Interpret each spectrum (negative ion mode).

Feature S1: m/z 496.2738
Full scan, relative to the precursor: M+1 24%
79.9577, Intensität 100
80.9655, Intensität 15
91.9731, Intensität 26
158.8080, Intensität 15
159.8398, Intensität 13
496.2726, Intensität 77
Ion formula probably C26H42NO6S-. This scan alone may not settle the call. Confidence 0.81. tR 285 s. CE 53.
Annotated peaks: 496.2726 = C26H42NO6S- (precursor); 80.9655 = HO3S-

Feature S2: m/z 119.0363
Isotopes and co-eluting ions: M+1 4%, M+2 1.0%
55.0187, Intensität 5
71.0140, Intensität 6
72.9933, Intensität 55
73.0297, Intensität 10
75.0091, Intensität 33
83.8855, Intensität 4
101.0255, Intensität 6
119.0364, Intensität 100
Losses from the precursor: H2O to 101.0255. No formula scored well. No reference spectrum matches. tR 288 s. CE 53.

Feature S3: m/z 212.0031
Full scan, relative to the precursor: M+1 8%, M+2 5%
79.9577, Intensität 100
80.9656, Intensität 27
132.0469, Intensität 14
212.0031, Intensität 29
Likely inorganic or metal-containing ion. This scan alone may not settle the call. Confidence 0.78. tR 291 s. CE 53.

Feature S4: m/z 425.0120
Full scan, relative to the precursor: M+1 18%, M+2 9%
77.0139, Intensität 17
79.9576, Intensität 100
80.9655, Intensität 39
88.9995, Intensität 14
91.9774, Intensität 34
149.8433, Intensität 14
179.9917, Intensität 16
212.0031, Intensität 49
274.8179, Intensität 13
Ion formula probably C16H13N2O8S2-. Confidence 0.81. tR 291 s. CE 53.
Annotated peaks: 212.0031 = C8H6NO4S-; 80.9655 = HO3S-; 77.0139 = C4HN2-

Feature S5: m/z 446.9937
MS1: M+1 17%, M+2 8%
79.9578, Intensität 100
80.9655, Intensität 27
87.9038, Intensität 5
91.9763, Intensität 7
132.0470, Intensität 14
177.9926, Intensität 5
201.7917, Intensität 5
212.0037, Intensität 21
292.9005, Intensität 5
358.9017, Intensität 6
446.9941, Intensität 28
Likely inorganic or metal-containing ion. Confidence 0.80. tR 292 s. CE 53.

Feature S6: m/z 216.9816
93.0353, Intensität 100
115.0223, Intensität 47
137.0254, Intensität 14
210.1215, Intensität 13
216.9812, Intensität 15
Ion formula probably C7H5O6S-. Class: Organic sulfuric acids and derivatives. Confidence 0.82. The spectrum may be mixed. tR 292 s. CE 53.
Annotated peaks: 216.9812 = C7H5O6S- (precursor); 137.0254 = C7H5O3- loss of SO3; 93.0353 = C6H5O- loss of CO5S

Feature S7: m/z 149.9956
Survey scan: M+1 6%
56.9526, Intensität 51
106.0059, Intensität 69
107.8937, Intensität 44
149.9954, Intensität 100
Ion formula probably C3H5NO4P-. tR 295 s. CE 53.

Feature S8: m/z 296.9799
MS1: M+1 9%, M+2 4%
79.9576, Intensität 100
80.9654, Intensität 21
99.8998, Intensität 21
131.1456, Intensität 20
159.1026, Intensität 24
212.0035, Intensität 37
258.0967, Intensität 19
Likely inorganic or metal-containing ion. Confidence 0.80. tR 295 s. CE 53.

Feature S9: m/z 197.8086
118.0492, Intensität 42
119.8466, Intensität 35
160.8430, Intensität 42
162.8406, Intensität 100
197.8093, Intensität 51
Likely inorganic or metal-containing ion. Confidence 0.65. tR 299 s. CE 53.

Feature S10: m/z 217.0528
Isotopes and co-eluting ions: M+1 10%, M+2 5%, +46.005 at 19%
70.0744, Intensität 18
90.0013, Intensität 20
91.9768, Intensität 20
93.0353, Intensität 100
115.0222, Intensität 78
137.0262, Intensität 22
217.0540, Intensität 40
Ranked ion formulas (unconfirmed): C9H13O4S- (51% of fragment height). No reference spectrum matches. tR 299 s. CE 53.

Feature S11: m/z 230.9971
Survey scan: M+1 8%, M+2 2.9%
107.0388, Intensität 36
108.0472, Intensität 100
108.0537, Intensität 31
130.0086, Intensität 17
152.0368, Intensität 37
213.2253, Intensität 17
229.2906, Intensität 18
Ion formula probably C8H7O6S-. This scan alone may not settle the call. Much of the strong signal is not assigned to this ion. tR 299 s. CE 53.

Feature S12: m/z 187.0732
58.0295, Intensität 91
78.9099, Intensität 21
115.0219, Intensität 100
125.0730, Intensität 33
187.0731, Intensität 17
Ion formula probably C7H11N2O4-. Confidence 0.72. The spectrum may be mixed. tR 302 s. CE 53.
Annotated peaks: 187.0731 = C7H11N2O4- (precursor); 125.0730 = C6H9N2O- loss of CH2O3; 58.0295 = C2H4NO- loss of C5H7NO3

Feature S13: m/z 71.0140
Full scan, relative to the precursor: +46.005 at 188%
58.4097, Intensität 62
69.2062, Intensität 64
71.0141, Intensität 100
Ion formula probably C3H3O2-. May be an in-source fragment. tR 302 s. CE 53.

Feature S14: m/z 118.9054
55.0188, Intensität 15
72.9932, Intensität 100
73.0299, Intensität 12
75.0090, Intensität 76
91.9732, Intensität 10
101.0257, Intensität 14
No formula scored well. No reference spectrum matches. The spectrum may be mixed. tR 305 s. CE 53.

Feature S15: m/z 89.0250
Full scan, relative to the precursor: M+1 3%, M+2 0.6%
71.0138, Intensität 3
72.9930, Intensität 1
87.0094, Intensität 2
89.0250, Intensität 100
Ion C3H5O3-, likely [M-H]- of C3H6O3; structure open. Confidence 0.84. tR 308 s. CE 53.
Possible structures for C3H6O3 [M-H]- (probability): Lactic acid, CC(O)C(=O)O, p=0.12; 1,1-dihydroxypropan-2-one, CC(=O)C(O)O, p=0.08; Dihydroxyacetone, O=C(CO)CO, p=0.06; prop-2-ene-1,1,2-triol, C=C(O)C(O)O, p=0.05; 3,3-dihydroxypropanal, O=CCC(O)O, p=0.04; none of these, p=0.65
Annotated peaks: 89.0250 = C3H5O3- (precursor); 72.9930 = C2HO3- loss of CH4; 71.0138 = C3H3O2- loss of H2O

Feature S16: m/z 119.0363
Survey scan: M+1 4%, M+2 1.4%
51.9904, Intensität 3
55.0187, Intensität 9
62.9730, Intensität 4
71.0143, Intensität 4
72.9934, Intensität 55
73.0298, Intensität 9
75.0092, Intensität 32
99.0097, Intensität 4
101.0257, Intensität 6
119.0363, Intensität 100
Losses from the precursor: H2O to 101.0257. No formula scored well. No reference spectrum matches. tR 312 s. CE 53.

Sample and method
Organism: Rattus norvegicus
Acquired on: Thermo Q Exactive Orbitrap
Study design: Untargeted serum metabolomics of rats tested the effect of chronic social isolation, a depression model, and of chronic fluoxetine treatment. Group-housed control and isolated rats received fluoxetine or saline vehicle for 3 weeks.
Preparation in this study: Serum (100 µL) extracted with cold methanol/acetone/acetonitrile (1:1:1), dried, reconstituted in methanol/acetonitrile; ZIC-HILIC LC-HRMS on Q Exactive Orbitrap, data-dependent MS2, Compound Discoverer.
Time: 3 weeks treatment
Material: serum
Health: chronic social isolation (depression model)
Treatment: vehicle (saline)
Dataset: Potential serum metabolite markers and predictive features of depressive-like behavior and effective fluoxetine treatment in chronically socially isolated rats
